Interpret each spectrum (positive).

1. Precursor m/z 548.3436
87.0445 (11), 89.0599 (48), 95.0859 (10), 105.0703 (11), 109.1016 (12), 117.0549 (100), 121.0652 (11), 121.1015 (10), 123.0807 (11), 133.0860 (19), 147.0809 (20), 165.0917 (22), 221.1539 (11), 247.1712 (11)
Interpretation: Low-mass fragments fit 165.0917 C10H13O2+, 133.0860 C6H13O3+, 123.0807 C8H11O+, 121.1015 C9H13+, 121.0652 C8H9O+, 117.0549 C5H9O3+, 109.1016 C8H13+, 105.0703 C8H9+, 95.0859 C7H11+, 89.0599 C4H9O2+, 87.0445 C4H7O2+. Possible markers: 133.0860 (polyethylene glycol unit), 89.0599 (polyethylene glycol unit). It comes off at 596 s.

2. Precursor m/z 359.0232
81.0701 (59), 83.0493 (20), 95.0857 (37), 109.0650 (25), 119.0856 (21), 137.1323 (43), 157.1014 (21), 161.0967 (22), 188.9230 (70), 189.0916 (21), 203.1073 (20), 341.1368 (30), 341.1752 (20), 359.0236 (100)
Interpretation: Low-mass fragments fit 157.1014 C12H13+, 137.1323 C10H17+, 119.0856 C9H11+, 109.0650 C7H9O+, 95.0857 C7H11+, 83.0493 C5H7O+, 81.0701 C6H9+. It comes off at 380 s.

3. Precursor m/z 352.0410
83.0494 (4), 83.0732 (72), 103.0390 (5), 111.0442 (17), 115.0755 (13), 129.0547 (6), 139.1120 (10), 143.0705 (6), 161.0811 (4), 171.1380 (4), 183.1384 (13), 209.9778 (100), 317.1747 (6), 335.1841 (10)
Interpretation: Low-mass fragments fit 143.0705 C7H11O3+, 139.1120 C9H15O+, 129.0547 C6H9O3+, 115.0755 C6H11O2+, 111.0442 C6H7O2+, 103.0390 C4H7O3+. It comes off at 506 s.

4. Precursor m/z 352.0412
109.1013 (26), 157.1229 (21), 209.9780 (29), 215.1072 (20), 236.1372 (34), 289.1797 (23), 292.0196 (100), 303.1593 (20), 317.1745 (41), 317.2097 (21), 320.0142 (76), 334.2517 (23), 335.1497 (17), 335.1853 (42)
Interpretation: Low-mass fragments fit 109.1013 C8H13+. It comes off at 553 s.

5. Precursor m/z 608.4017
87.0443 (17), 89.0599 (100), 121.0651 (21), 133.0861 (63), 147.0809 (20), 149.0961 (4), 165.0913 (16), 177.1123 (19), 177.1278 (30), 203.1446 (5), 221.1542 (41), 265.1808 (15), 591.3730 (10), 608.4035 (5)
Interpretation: Low-mass fragments fit 165.0913 C10H13O2+, 133.0861 C6H13O3+, 121.0651 C8H9O+, 89.0599 C4H9O2+, 87.0443 C4H7O2+. Possible markers: 133.0861 (polyethylene glycol unit), 89.0599 (polyethylene glycol unit). It comes off at 561 s.

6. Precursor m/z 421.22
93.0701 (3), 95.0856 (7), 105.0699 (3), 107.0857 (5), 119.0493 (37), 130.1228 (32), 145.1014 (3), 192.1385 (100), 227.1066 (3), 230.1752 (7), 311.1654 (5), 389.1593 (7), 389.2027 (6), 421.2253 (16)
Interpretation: Low-mass fragments fit 130.1228 C7H16NO+, 107.0857 C8H11+, 95.0856 C7H11+. It comes off at 467 s.

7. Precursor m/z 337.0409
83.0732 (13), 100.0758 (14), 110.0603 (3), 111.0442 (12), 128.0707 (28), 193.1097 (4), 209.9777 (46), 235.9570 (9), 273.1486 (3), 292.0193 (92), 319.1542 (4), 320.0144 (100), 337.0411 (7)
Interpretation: Low-mass fragments fit 128.0707 C6H10NO2+, 111.0442 C6H7O2+, 100.0758 C5H10NO+. It comes off at 379 s.

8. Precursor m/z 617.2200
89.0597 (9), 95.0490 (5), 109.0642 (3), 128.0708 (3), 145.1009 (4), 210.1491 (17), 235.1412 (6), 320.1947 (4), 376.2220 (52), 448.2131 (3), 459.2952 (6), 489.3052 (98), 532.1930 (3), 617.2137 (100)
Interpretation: Low-mass fragments fit 95.0490 C6H7O+, 89.0597 C4H9O2+. It comes off at 383 s.

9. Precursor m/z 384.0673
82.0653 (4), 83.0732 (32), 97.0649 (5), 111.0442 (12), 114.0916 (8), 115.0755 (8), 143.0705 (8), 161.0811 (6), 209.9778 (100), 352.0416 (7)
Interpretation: Low-mass fragments fit 161.0811 C7H13O4+, 143.0705 C7H11O3+, 115.0755 C6H11O2+, 114.0916 C6H12NO+, 111.0442 C6H7O2+, 97.0649 C6H9O+. It comes off at 506 s.

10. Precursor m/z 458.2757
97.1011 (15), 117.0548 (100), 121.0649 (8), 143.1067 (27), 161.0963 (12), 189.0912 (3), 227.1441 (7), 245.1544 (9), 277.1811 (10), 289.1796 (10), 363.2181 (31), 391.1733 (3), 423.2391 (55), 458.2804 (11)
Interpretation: Low-mass fragments fit 143.1067 C8H15O2+, 121.0649 C8H9O+, 117.0548 C5H9O3+, 97.1011 C7H13+. It comes off at 555 s.

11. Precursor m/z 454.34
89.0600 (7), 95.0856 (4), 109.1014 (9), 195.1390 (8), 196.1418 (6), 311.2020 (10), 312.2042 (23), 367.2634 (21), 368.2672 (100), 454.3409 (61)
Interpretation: Tentative composition C30H45O3+. What was isolated is the M+1 isotope of that ion. It comes off at 681 s.

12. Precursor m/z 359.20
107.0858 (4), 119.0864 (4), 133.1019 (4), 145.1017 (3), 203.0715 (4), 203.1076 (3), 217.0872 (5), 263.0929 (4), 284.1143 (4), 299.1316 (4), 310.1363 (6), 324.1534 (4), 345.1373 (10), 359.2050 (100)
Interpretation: Low-mass fragments fit 145.1017 C11H13+, 133.1019 C10H13+, 107.0858 C8H11+. It comes off at 404 s.

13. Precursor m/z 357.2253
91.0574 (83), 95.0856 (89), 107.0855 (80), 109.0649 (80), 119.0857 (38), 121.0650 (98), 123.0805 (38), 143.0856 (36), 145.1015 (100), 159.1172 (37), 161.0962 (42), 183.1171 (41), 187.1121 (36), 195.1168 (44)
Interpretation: Low-mass fragments fit 159.1172 C12H15+, 145.1015 C11H13+, 143.0856 C11H11+, 123.0805 C8H11O+, 121.0650 C8H9O+, 119.0857 C9H11+, 109.0649 C7H9O+, 107.0855 C8H11+, 95.0856 C7H11+. It comes off at 490 s.

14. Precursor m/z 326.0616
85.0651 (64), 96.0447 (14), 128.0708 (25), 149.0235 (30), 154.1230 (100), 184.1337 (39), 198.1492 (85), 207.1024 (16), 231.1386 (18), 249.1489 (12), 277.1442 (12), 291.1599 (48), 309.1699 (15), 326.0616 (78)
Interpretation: Low-mass fragments fit 128.0708 C6H10NO2+, 96.0447 C5H6NO+, 85.0651 C5H9O+. It comes off at 550 s.

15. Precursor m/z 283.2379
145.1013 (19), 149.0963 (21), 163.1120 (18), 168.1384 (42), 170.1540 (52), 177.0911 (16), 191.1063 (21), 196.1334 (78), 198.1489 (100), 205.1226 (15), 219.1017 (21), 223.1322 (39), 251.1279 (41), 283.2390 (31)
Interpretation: Low-mass fragments fit 170.1540 C10H20NO+, 168.1384 C10H18NO+. It comes off at 452 s.

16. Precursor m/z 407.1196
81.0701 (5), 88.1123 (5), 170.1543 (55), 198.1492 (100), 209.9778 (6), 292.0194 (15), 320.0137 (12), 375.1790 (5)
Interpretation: Low-mass fragments fit 170.1543 C10H20NO+, 81.0701 C6H9+. It comes off at 542 s.

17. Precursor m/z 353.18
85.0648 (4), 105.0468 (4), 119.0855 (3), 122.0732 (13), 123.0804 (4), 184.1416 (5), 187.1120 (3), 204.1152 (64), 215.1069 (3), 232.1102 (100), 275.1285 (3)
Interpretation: No confident match or formula. It comes off at 479 s.

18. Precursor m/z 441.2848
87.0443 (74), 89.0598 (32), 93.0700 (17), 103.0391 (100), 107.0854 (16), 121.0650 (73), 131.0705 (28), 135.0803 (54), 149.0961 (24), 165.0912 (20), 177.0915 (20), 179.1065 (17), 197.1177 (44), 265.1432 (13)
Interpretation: Low-mass fragments fit 149.0961 C10H13O+, 135.0803 C9H11O+, 131.0705 C6H11O3+, 121.0650 C8H9O+, 107.0854 C8H11+, 103.0391 C4H7O3+, 93.0700 C7H9+, 89.0598 C4H9O2+, 87.0443 C4H7O2+. Possible markers: 89.0598 (polyethylene glycol unit). It comes off at 624 s.

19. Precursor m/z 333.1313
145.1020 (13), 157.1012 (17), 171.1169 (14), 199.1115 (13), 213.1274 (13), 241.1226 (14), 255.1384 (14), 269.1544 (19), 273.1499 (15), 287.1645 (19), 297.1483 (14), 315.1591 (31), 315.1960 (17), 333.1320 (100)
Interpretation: Low-mass fragments fit 171.1169 C13H15+, 157.1012 C12H13+. It comes off at 405 s.

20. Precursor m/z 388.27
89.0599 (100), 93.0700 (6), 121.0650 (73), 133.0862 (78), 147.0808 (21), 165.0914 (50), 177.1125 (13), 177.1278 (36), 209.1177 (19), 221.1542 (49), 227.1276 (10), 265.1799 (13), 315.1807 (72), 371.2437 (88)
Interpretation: Low-mass fragments fit 165.0914 C10H13O2+, 133.0862 C6H13O3+, 121.0650 C8H9O+, 93.0700 C7H9+, 89.0599 C4H9O2+. Possible markers: 133.0862 (polyethylene glycol unit), 89.0599 (polyethylene glycol unit). It comes off at 556 s.

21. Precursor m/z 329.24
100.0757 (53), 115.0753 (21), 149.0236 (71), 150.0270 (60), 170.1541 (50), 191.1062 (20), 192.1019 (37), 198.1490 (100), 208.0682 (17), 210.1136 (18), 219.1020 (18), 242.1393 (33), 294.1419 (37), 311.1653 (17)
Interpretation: Low-mass fragments fit 115.0753 C6H11O2+, 100.0757 C5H10NO+. It comes off at 404 s.

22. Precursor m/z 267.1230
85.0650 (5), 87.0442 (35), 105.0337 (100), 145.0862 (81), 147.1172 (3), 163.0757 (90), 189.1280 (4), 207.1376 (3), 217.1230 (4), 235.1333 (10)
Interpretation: Low-mass fragments fit 145.0862 C7H13O3+, 87.0442 C4H7O2+. It comes off at 562 s.

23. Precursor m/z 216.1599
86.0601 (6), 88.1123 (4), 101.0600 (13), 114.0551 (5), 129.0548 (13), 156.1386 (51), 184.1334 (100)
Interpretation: Low-mass fragments fit 156.1386 C9H18NO+, 129.0548 C6H9O3+, 101.0600 C5H9O2+, 86.0601 C4H8NO+. It comes off at 394 s.

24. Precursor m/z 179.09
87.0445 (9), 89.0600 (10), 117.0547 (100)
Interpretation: Low-mass fragments fit 117.0547 C5H9O3+, 89.0600 C4H9O2+, 87.0445 C4H7O2+. It comes off at 662 s.

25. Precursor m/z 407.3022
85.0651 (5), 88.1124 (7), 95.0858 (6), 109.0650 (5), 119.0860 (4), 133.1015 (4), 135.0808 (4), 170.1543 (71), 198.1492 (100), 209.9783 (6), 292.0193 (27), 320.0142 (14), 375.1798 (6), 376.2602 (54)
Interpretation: Low-mass fragments fit 170.1543 C10H20NO+, 95.0858 C7H11+, 88.1124 C5H14N+, 85.0651 C5H9O+. It comes off at 567 s.

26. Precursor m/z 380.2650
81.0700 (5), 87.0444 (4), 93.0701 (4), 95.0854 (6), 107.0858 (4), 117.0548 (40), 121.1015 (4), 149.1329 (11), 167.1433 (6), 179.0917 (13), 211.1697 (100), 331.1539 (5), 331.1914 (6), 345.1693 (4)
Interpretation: Low-mass fragments fit 167.1433 C11H19O+, 149.1329 C11H17+, 117.0548 C5H9O3+, 95.0854 C7H11+, 81.0700 C6H9+. It comes off at 561 s.

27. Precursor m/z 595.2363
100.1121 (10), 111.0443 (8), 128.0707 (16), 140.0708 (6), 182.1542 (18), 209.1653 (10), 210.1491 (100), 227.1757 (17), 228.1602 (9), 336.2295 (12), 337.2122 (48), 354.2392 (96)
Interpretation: Low-mass fragments fit 140.0708 C7H10NO2+, 128.0707 C6H10NO2+, 111.0443 C6H7O2+, 100.1121 C6H14N+. It comes off at 382 s.

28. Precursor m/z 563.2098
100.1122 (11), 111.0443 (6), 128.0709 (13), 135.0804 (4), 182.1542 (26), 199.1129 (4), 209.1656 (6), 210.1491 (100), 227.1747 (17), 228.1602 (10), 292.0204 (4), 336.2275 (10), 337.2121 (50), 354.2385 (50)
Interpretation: Low-mass fragments fit 128.0709 C6H10NO2+, 111.0443 C6H7O2+, 100.1122 C6H14N+. It comes off at 413 s.

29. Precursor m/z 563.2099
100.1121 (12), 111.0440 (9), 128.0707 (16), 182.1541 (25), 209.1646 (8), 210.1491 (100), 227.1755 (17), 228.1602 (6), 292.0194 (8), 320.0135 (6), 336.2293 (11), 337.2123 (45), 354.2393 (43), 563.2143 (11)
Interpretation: Low-mass fragments fit 128.0707 C6H10NO2+, 111.0440 C6H7O2+, 100.1121 C6H14N+. It comes off at 382 s.

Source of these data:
Source given for the study: environmental samples
MS platform: Q Exactive
Sample: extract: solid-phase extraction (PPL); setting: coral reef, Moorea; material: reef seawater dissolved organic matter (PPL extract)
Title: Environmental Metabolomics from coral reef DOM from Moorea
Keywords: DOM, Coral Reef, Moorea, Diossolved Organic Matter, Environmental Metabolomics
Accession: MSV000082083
